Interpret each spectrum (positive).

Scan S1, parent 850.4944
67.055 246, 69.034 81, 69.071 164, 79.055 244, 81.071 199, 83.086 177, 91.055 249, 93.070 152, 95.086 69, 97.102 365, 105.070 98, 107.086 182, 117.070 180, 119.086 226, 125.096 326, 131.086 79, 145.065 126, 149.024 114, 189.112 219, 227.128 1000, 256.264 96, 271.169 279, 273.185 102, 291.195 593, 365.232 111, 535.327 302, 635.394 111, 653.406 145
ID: Small ions: 131.086 C10H11+, 125.096 C8H13O+, 119.086 C9H11+, 117.070 C9H9+, 107.086 C8H11+, 105.070 C8H9+, 97.102 C7H13+, 95.086 C7H11+, 93.070 C7H9+, 91.055 C7H7+. No confident formula. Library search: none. CE 27.5.

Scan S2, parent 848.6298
59.050 492 = C3H7O+, 69.071 34, 71.086 963 = C5H11+, 74.105 16, 79.055 23, 83.086 31, 85.102 1000 = C6H13+, 86.097 77, 87.045 82 = C4H7O2+, 89.060 533 = C4H9O2+, 97.102 23, 99.117 139 = C7H15+, 101.096 33, 107.071 20, 116.071 17, 117.091 230 = C6H13O2+, 125.000 38, 130.087 19, 131.070 27, 133.086 380 = C6H13O3+, 141.164 124 = C10H21+, 177.112 122 = C8H17O4+, 184.073 201 = C9H12O4+•, 199.206 233 = C13H27O+, 240.232 23, 257.248 308 = C16H33O2+, 459.277 69, 848.630 36 = C42H90NO15+ precursor
ID: Best ion formula, uncertain: C42H90NO15+. CE 27.5.
Chance of each structure for C42H86O15 [M+NH4]+: CCCCCCCCCCOCC(C)OCC(C)OCC(C)OCC(C)OCCOCCOCCOCCOCCOCCOCCOCCOCCOCCO (in silico): 0.21; none of these: 0.79

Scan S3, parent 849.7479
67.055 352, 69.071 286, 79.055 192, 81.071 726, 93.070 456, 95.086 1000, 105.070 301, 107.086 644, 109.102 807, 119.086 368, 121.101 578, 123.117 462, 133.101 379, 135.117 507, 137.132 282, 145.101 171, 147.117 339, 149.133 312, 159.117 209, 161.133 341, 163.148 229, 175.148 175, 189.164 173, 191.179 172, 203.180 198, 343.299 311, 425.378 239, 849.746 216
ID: Small ions: 163.148 C12H19+, 161.133 C12H17+, 159.117 C12H15+, 149.133 C11H17+, 147.117 C11H15+, 145.101 C11H13+, 137.132 C10H17+, 135.117 C10H15+, 133.101 C10H13+, 123.117 C9H15+, 121.101 C9H13+, 119.086 C9H11+, 109.102 C8H13+, 107.086 C8H11+, 105.070 C8H9+, 95.086 C7H11+, 93.070 C7H9+. No confident formula. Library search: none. CE 27.5.

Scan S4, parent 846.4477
67.055 280 = C5H7+, 69.071 62 = C5H9+, 79.055 427 = C6H7+, 81.034 58 = C5H5O+, 81.071 251 = C6H9+, 83.050 80 = C5H7O+, 83.086 43 = C6H11+, 91.055 322 = C7H7+, 93.070 442 = C7H9+, 95.050 123 = C6H7O+, 95.086 164 = C7H11+, 105.070 252 = C8H9+, 107.086 98 = C8H11+, 109.065 41 = C7H9O+, 117.070 51 = C9H9+, 119.086 116 = C9H11+, 123.081 48 = C8H11O+, 129.070 125 = C10H9+, 133.101 60 = C10H13+, 143.085 70 = C11H11+, 145.101 61 = C11H13+, 147.117 250 = C11H15+, 161.133 86 = C12H17+, 171.117 198 = C13H15+, 189.127 82 = C13H17O+, 207.138 158 = C13H19O2+, 281.175 425 = C16H25O4+, 487.306 1000 = C29H43O6+
ID: Ion C41H68NO17+, likely [M+NH4]+ of C41H64O17; structure open. CE 27.5.

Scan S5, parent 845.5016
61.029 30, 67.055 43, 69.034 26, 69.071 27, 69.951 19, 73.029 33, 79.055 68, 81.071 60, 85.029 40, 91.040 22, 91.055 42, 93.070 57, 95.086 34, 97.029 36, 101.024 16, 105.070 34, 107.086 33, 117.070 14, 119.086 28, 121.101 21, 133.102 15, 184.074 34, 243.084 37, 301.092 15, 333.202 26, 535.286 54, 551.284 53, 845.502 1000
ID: Small ions: 133.102 C10H13+, 121.101 C9H13+, 119.086 C9H11+, 117.070 C9H9+, 107.086 C8H11+, 105.070 C8H9+, 97.029 C5H5O2+, 95.086 C7H11+, 93.070 C7H9+, 91.040 C3H7O3+. No confident formula. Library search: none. CE 27.5.

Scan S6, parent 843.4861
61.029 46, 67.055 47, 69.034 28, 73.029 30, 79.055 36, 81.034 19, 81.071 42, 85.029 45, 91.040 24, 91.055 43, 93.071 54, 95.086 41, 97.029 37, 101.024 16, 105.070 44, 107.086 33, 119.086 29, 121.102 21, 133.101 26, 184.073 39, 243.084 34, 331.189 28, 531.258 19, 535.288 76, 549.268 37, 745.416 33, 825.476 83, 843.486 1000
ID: Losses from the precursor: H2O to 825.476. Small ions: 133.101 C10H13+, 121.102 C9H13+, 119.086 C9H11+, 107.086 C8H11+, 105.070 C8H9+, 101.024 C4H5O3+, 97.029 C5H5O2+, 95.086 C7H11+, 91.040 C3H7O3+. No confident formula. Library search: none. CE 27.5.

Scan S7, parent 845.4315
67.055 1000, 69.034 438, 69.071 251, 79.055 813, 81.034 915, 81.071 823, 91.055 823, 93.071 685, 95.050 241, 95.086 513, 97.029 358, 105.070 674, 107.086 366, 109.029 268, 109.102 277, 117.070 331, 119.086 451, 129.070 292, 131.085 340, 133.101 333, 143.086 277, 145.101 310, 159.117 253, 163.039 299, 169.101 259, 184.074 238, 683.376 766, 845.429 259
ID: Small ions: 169.101 C13H13+, 159.117 C12H15+, 145.101 C11H13+, 143.086 C11H11+, 133.101 C10H13+, 131.085 C10H11+, 129.070 C10H9+, 119.086 C9H11+, 117.070 C9H9+, 109.102 C8H13+, 109.029 C6H5O2+, 107.086 C8H11+, 105.070 C8H9+, 97.029 C5H5O2+, 95.086 C7H11+. No confident formula. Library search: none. CE 27.5.

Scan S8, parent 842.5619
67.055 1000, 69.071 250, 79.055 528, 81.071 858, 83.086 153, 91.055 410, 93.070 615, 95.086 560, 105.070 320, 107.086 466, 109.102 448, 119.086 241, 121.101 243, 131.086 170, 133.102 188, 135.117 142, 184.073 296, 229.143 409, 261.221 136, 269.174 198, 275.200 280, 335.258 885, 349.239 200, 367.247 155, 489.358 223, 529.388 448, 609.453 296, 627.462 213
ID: Small ions: 135.117 C10H15+, 133.102 C10H13+, 131.086 C10H11+, 121.101 C9H13+, 119.086 C9H11+, 109.102 C8H13+, 107.086 C8H11+, 105.070 C8H9+, 95.086 C7H11+, 93.070 C7H9+, 91.055 C7H7+. No confident formula. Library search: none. CE 27.5.

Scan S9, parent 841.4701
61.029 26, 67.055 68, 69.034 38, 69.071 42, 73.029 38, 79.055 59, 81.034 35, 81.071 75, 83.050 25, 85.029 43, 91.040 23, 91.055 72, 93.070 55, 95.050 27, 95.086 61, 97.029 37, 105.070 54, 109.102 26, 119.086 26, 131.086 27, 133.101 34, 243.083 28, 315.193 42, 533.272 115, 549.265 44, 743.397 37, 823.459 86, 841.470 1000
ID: Losses from the precursor: H2O to 823.459. Small ions: 133.101 C10H13+, 131.086 C10H11+, 119.086 C9H11+, 109.102 C8H13+, 105.070 C8H9+, 97.029 C5H5O2+, 95.086 C7H11+, 95.050 C6H7O+, 93.070 C7H9+, 91.055 C7H7+, 91.040 C3H7O3+, 85.029 C4H5O2+. No confident formula. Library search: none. CE 27.5.

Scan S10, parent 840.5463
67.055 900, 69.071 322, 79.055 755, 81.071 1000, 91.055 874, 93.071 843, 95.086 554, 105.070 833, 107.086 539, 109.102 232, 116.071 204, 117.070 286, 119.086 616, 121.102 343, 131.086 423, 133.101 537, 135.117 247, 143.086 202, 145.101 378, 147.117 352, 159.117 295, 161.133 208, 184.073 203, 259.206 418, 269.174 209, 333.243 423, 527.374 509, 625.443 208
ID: Small ions: 159.117 C12H15+, 147.117 C11H15+, 145.101 C11H13+, 143.086 C11H11+, 135.117 C10H15+, 133.101 C10H13+, 131.086 C10H11+, 121.102 C9H13+, 119.086 C9H11+, 117.070 C9H9+, 116.071 C5H10NO2+, 109.102 C8H13+, 107.086 C8H11+, 105.070 C8H9+, 95.086 C7H11+. No confident formula. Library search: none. CE 27.5.

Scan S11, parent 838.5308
67.055 756 = C5H7+, 69.071 451 = C5H9+, 79.055 704 = C6H7+, 81.071 937 = C6H9+, 91.055 838 = C7H7+, 93.070 686 = C7H9+, 95.086 532 = C7H11+, 97.065 306 = C6H9O+, 105.070 1000 = C8H9+, 107.050 212 = C7H7O+, 107.086 338 = C8H11+, 109.102 208 = C8H13+, 117.070 282 = C9H9+, 119.086 607 = C9H11+, 121.101 202 = C9H13+, 131.086 347 = C10H11+, 133.101 546 = C10H13+, 135.117 176 = C10H15+, 145.101 288 = C11H13+, 147.117 284 = C11H15+, 159.117 183 = C12H15+, 275.201 857 = C18H27O2+, 291.196 331 = C18H27O3+, 333.242 178, 349.237 536 = C21H33O4+, 529.353 210 = C32H49O6+, 543.369 940 = C33H51O6+, 623.430 421
ID: Best ion formula, uncertain: C45H76NO13+. CE 27.5.

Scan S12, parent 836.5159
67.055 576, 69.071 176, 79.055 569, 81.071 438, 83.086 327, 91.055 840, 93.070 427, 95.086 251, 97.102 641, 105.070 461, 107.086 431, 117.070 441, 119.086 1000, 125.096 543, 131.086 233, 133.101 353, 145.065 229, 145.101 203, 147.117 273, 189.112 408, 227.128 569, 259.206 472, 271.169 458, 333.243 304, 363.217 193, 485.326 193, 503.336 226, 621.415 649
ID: Small ions: 147.117 C11H15+, 145.101 C11H13+, 133.101 C10H13+, 131.086 C10H11+, 125.096 C8H13O+, 119.086 C9H11+, 117.070 C9H9+, 107.086 C8H11+, 105.070 C8H9+, 97.102 C7H13+, 95.086 C7H11+, 93.070 C7H9+, 91.055 C7H7+. No confident formula. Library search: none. CE 27.5.

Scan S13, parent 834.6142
59.050 260 = C3H7O+, 69.071 26, 71.086 907 = C5H11+, 73.066 38, 85.102 760 = C6H13+, 86.097 25, 87.045 181 = C4H7O2+, 89.060 1000 = C4H9O2+, 97.102 35, 99.117 147 = C7H15+, 101.097 23, 103.076 16, 113.133 49 = C8H17+, 117.091 79 = C6H13O2+, 130.087 19, 131.071 71 = C6H11O3+, 133.086 753 = C6H13O3+, 155.179 105 = C11H23+, 175.096 36, 177.112 288 = C8H17O4+, 184.073 68, 213.221 128 = C14H29O+, 219.122 22, 221.138 49 = C10H21O5+, 271.264 48 = C17H35O2+, 283.175 16, 547.332 59 = C24H51O13+, 834.608 34 = C41H88NO15+ precursor
ID: [M+NH4]+ of C41H84O15; a weak lead is CCCCCCCCCCCCCOCCOCCOCCOCCOCCOCCOCCOCCOCCOCCOCCOCCOCCOCCO or something close to it. CE 27.5.
Chance of each structure for C41H84O15 [M+NH4]+: CCCCCCCCCCCCCOCCOCCOCCOCCOCCOCCOCCOCCOCCOCCOCCOCCOCCOCCO: 0.15; CCCCCCCCCCOCC(C)OCC(C)OCC(C)OCCOCCOCCOCCOCCOCCOCCOCCOCCOCCOCCO (in silico): 0.10; none of these: 0.75

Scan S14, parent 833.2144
65.039 15, 69.034 19, 70.066 12, 81.034 41 = C5H5O+, 85.029 34, 91.055 160 = C7H7+, 97.029 13, 109.029 20, 119.049 225 = C8H7O+, 127.039 22, 132.021 11, 137.023 59 = C7H5O3+, 147.044 205 = C9H7O2+, 149.024 11, 153.018 23, 157.040 25, 163.039 11, 165.019 10, 175.039 389 = C10H7O3+, 179.070 20, 207.065 1000 = C11H11O4+, 208.069 17, 229.050 21, 257.044 18, 303.050 582 = C15H11O7+, 304.053 13, 351.107 60 = C17H19O8+, 369.118 72 = C17H21O9+
ID: [M+H]+ of C38H40O21; a weak lead is Quercetin 3-(6'''-sinapylglucosyl)(1->2)-galactoside, COc1cc(C=CC(=O)OCC2OC(OC3C(Oc4c(-c5ccc(O)c(O)c5)oc5cc(O)cc(O)c5c4=O)OC(CO)C(O)C3O)C(O)C(O)C2O)cc(OC)c1O or something close to it. Likely class: Flavonoids. CE 27.5.
Chance of each structure for C38H40O21 [M+H]+: Quercetin 3-(6'''-sinapylglucosyl)(1->2)-galactoside, COc1cc(C=CC(=O)OCC2OC(OC3C(Oc4c(-c5ccc(O)c(O)c5)oc5cc(O)cc(O)c5c4=O)OC(CO)C(O)C3O)C(O)C(O)C2O)cc(OC)c1O: 0.21; COc1cc(C=CC(=O)OC2C(OC3C(Oc4c(-c5ccc(O)c(O)c5)oc5cc(O)cc(O)c5c4=O)OC(CO)C(O)C3O)OC(CO)C(O)C2O)cc(OC)c1O (in silico): 0.04; COc1cc(C=CC(=O)OCC2OC(Oc3c(-c4ccc(O)c(O)c4)oc4cc(O)cc(O)c4c3=O)C(OC3OC(CO)C(O)C(O)C3O)C(O)C2O)cc(OC)c1O (in silico): 0.04; none of these: 0.71

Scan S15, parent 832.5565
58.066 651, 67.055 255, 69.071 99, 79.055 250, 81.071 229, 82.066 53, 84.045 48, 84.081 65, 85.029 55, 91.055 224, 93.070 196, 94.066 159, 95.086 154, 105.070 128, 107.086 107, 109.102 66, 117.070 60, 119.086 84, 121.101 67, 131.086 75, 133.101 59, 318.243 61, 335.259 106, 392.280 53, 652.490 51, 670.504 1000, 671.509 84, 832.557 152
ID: Losses from the precursor: C6H10O5 to 670.504. Small ions: 133.101 C10H13+, 131.086 C10H11+, 121.101 C9H13+, 119.086 C9H11+, 117.070 C9H9+, 109.102 C8H13+, 107.086 C8H11+, 105.070 C8H9+, 95.086 C7H11+, 94.066 C6H8N+, 93.070 C7H9+, 91.055 C7H7+, 85.029 C4H5O2+, 84.081 C5H10N+. No confident formula. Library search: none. CE 27.5.

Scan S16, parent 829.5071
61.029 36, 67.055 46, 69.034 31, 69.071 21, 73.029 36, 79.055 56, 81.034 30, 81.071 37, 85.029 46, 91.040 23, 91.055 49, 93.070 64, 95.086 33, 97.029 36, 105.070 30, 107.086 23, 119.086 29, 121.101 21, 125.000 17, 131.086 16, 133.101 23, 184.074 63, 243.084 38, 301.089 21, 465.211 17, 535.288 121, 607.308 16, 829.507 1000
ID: Small ions: 133.101 C10H13+, 131.086 C10H11+, 121.101 C9H13+, 119.086 C9H11+, 107.086 C8H11+, 105.070 C8H9+, 97.029 C5H5O2+, 95.086 C7H11+, 93.070 C7H9+, 91.055 C7H7+. No confident formula. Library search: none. CE 27.5.

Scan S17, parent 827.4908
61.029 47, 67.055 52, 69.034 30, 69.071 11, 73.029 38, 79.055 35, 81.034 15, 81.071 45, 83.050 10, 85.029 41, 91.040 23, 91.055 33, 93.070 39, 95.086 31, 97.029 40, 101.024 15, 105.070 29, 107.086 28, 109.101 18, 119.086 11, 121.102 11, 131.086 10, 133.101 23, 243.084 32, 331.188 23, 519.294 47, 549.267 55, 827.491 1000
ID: Small ions: 133.101 C10H13+, 131.086 C10H11+, 121.102 C9H13+, 119.086 C9H11+, 109.101 C8H13+, 107.086 C8H11+, 105.070 C8H9+, 101.024 C4H5O3+, 97.029 C5H5O2+, 93.070 C7H9+, 91.055 C7H7+. No confident formula. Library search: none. CE 27.5.

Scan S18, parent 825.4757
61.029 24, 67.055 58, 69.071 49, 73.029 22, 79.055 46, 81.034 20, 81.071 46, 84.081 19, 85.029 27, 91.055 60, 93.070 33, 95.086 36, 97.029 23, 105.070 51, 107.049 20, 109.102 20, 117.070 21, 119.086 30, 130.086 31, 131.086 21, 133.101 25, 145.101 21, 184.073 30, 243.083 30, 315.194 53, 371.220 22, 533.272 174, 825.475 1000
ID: Small ions: 145.101 C11H13+, 133.101 C10H13+, 131.086 C10H11+, 130.086 C6H12NO2+, 119.086 C9H11+, 117.070 C9H9+, 109.102 C8H13+, 107.049 C7H7O+, 105.070 C8H9+, 93.070 C7H9+, 91.055 C7H7+. No confident formula. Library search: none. CE 27.5.

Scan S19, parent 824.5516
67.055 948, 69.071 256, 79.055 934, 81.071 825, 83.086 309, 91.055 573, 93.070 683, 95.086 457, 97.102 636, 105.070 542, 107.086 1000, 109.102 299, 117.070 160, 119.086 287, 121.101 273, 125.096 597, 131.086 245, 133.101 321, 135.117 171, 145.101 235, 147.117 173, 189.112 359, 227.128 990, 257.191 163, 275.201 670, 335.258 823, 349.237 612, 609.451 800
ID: Small ions: 147.117 C11H15+, 145.101 C11H13+, 135.117 C10H15+, 133.101 C10H13+, 131.086 C10H11+, 125.096 C8H13O+, 121.101 C9H13+, 119.086 C9H11+, 117.070 C9H9+, 109.102 C8H13+, 107.086 C8H11+, 105.070 C8H9+, 97.102 C7H13+, 95.086 C7H11+, 93.070 C7H9+, 91.055 C7H7+. No confident formula. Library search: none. CE 27.5.

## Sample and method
Species named by the depositors: Tamarindus indica
MS platform: Q Exactive
Title: Reference metabolome of Tamarindus indica, several tissues, redundant spectra removed
